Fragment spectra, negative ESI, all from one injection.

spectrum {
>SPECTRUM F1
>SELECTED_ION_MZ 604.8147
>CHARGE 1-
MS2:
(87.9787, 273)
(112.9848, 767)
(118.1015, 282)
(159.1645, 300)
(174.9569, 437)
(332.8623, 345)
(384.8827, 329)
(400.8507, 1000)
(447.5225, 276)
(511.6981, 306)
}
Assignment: Likely inorganic or metal-containing ion. Observed at 0.2 min. Energy setting: 25.

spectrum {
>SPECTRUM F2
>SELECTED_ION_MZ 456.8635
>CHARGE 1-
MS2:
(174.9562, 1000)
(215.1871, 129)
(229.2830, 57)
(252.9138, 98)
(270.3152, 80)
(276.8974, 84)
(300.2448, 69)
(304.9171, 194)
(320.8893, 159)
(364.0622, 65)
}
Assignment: Likely inorganic or metal-containing ion. Observed at 0.1 min. Energy setting: 25.

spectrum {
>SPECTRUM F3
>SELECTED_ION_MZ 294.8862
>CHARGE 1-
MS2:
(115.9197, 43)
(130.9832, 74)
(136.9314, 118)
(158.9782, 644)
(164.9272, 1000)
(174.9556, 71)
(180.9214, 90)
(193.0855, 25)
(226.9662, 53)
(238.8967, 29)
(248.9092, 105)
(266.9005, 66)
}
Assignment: Likely inorganic or metal-containing ion. The spectrum may be mixed. Observed at 0.1 min. Energy setting: 25.

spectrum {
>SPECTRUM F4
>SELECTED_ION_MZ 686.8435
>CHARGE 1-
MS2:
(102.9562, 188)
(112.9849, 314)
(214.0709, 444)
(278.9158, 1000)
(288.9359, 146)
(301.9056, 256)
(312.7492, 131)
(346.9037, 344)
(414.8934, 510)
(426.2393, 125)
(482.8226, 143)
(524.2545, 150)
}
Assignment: Likely inorganic or metal-containing ion. Observed at 0.1 min. Energy setting: 25.

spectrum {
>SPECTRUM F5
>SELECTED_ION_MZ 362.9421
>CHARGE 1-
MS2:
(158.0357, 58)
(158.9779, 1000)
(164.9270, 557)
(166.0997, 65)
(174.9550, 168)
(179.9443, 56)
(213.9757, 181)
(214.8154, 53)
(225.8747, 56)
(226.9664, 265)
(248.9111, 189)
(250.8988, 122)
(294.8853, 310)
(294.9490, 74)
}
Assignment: Likely inorganic or metal-containing ion. The spectrum may be mixed. Observed at 0.2 min. Energy setting: 25.

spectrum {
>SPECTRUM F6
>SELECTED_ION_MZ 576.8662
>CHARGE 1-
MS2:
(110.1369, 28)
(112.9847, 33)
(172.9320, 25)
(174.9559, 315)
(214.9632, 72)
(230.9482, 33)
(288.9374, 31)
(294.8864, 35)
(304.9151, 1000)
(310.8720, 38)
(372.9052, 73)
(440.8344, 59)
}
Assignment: Likely inorganic or metal-containing ion. Observed at 0.2 min. Energy setting: 25.

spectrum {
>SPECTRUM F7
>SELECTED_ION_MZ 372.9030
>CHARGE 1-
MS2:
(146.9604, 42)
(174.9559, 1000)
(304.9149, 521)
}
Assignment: Likely inorganic or metal-containing ion. Observed at 0.2 min. Energy setting: 25.

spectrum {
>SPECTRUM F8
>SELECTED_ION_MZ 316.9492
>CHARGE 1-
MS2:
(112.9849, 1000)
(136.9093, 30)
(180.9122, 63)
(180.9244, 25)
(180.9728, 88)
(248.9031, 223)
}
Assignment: Likely inorganic or metal-containing ion. Observed at 0.2 min. Energy setting: 25.

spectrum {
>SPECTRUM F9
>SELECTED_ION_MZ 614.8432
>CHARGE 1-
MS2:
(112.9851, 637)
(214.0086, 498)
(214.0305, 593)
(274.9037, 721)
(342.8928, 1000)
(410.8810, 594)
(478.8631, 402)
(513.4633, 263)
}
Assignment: Likely inorganic or metal-containing ion. Observed at 0.2 min. Energy setting: 25.

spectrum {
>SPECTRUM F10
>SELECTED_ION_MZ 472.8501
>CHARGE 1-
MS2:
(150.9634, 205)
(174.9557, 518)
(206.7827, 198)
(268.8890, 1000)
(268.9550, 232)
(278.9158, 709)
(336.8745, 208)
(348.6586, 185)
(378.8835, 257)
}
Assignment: Likely inorganic or metal-containing ion. Observed at 0.2 min. Energy setting: 25.

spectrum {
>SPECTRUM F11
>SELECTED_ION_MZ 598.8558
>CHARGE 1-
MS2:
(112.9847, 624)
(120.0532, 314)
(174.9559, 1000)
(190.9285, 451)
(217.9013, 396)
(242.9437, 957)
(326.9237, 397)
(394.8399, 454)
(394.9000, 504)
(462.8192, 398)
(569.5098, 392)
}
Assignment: Likely inorganic or metal-containing ion. Observed at 0.2 min. Energy setting: 25.

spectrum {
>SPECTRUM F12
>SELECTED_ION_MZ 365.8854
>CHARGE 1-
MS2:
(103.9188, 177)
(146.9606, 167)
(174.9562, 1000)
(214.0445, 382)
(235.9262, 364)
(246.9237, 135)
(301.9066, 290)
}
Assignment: Likely inorganic or metal-containing ion. Observed at 0.1 min. Energy setting: 25.

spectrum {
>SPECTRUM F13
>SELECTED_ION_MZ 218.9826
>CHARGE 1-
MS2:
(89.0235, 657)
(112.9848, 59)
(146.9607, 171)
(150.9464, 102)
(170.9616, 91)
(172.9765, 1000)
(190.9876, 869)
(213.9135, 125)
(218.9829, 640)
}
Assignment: Likely inorganic or metal-containing ion. Observed at 0.1 min. Energy setting: 25.

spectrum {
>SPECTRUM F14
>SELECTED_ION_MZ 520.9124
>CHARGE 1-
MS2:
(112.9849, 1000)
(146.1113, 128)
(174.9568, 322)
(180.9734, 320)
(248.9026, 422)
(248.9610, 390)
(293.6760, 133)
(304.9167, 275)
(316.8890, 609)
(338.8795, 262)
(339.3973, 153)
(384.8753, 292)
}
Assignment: Likely inorganic or metal-containing ion. Observed at 0.1 min. Energy setting: 25.

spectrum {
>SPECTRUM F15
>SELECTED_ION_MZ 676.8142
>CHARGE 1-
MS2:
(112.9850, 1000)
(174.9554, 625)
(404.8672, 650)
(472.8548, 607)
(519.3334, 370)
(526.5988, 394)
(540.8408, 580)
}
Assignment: Likely inorganic or metal-containing ion. Observed at 0.1 min. Energy setting: 25.

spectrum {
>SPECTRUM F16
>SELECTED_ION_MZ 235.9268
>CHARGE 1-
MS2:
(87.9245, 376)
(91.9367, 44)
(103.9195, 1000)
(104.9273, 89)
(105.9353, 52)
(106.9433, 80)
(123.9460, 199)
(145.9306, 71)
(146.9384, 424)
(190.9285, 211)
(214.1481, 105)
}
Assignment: Likely inorganic or metal-containing ion. Observed at 0.2 min. Energy setting: 25.

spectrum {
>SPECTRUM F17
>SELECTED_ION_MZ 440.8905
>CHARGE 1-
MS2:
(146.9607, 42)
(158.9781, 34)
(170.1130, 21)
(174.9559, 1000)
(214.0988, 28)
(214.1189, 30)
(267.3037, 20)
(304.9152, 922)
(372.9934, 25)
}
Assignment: Likely inorganic or metal-containing ion. This scan alone may not settle the call. Observed at 0.2 min. Energy setting: 25.

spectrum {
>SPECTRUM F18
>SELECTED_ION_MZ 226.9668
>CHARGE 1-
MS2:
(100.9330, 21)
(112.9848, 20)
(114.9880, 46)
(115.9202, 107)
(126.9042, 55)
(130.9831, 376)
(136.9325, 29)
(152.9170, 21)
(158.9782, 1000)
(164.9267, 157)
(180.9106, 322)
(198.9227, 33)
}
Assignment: Likely inorganic or metal-containing ion. The spectrum may be mixed. Observed at 0.2 min. Energy setting: 25.

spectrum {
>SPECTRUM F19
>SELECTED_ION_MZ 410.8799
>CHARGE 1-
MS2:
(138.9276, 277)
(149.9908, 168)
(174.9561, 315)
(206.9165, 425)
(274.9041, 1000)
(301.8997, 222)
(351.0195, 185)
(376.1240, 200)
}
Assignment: Likely inorganic or metal-containing ion. The spectrum may be mixed. Observed at 0.2 min. Energy setting: 25.

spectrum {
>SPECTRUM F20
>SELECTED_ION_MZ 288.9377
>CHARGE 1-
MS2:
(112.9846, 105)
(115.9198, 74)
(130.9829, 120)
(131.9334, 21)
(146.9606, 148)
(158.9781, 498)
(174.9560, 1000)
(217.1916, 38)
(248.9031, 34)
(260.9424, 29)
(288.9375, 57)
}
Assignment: Likely inorganic or metal-containing ion. Observed at 0.0 min. Energy setting: 25.

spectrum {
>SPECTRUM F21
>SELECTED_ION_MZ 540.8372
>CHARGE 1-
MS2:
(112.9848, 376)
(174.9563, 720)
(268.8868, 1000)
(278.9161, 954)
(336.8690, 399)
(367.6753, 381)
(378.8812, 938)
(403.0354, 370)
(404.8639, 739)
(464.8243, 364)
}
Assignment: Likely inorganic or metal-containing ion. Observed at 0.2 min. Energy setting: 25.

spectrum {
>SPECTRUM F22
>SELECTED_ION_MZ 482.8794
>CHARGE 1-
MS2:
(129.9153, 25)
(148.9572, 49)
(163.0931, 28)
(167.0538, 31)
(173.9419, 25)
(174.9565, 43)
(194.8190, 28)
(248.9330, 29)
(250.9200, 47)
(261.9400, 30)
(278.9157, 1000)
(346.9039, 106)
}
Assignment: Likely inorganic or metal-containing ion. Observed at 0.1 min. Energy setting: 25.

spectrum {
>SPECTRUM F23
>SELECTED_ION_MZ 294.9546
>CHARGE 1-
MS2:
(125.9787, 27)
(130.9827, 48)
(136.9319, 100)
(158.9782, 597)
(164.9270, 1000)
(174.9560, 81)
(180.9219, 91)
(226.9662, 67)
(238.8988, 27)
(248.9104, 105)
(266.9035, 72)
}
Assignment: Likely inorganic or metal-containing ion. The spectrum may be mixed. Observed at 0.1 min. Energy setting: 25.

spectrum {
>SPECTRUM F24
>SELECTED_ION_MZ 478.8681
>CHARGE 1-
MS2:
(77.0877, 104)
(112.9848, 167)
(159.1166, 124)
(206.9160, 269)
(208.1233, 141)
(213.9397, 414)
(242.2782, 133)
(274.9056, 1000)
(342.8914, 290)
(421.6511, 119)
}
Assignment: Likely inorganic or metal-containing ion. Observed at 0.2 min. Energy setting: 25.

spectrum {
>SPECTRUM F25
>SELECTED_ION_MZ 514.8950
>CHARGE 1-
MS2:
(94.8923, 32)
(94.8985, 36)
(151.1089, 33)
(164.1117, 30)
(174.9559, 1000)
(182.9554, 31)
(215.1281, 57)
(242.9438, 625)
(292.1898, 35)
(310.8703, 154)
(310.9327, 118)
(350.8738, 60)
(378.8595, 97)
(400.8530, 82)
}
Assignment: Likely inorganic or metal-containing ion. Observed at 0.2 min. Energy setting: 25.

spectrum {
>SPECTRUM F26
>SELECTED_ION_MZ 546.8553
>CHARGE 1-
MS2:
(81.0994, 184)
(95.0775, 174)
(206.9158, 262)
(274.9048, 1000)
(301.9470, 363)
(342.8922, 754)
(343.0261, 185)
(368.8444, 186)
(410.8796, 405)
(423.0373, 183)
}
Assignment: Likely inorganic or metal-containing ion. Observed at 0.2 min. Energy setting: 25.

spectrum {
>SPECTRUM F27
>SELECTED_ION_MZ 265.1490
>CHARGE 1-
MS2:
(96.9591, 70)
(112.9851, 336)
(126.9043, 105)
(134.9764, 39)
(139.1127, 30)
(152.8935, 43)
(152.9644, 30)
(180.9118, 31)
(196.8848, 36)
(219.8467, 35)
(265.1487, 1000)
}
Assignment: Likely inorganic or metal-containing ion. Observed at 0.1 min. Energy setting: 25.

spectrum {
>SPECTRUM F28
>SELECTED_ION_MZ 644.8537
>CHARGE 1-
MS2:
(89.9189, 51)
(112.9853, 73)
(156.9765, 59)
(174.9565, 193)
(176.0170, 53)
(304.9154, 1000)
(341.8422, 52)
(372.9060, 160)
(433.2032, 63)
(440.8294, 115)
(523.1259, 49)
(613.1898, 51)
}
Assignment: Likely inorganic or metal-containing ion. Observed at 0.1 min. Energy setting: 25.

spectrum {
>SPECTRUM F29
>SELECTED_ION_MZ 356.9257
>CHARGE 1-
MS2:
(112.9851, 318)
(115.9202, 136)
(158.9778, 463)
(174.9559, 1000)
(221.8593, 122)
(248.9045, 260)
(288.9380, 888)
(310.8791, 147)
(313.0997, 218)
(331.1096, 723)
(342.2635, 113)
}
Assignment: Likely inorganic or metal-containing ion. The spectrum may be mixed. Observed at 0.2 min. Energy setting: 25.

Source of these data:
Organism or sample type: Homo sapiens
MS platform: ABI Sciex 6600 TripleTOF
Preparation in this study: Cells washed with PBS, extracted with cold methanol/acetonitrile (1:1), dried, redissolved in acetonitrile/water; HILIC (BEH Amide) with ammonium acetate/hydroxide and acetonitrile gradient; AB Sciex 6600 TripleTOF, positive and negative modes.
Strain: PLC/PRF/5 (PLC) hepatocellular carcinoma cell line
Genotype: wild type
Material: Cultured cells
This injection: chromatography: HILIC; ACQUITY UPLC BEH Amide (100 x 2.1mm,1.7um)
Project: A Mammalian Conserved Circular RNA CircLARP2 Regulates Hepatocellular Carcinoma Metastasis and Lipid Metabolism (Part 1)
